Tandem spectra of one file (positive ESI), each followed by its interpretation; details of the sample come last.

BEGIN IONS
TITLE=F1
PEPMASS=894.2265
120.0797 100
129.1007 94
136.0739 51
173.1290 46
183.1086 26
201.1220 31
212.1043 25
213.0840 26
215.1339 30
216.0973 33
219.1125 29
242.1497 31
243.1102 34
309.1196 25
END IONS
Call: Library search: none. No confident formula. RT 8.0 min.

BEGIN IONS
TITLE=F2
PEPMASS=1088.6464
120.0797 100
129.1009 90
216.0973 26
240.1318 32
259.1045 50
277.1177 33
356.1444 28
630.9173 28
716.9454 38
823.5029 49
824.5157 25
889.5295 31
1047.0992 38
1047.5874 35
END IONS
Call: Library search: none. No confident formula. RT 8.0 min.

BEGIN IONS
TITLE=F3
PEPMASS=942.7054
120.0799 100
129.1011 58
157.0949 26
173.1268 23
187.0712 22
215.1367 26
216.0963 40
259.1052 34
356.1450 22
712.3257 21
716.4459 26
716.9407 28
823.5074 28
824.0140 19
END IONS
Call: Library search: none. No confident formula. RT 8.3 min.

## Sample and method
Sample origin: Homo sapiens
MS platform: maXis
Study design: Human gastrointestinal mucosal biopsies and stool were profiled by untargeted LC-MS metabolomics. Aqueous and organic extraction fractions were measured separately.
This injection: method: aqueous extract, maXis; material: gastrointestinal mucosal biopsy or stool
Project: Human dataset
Keywords: Human, Gastrointestinal tract
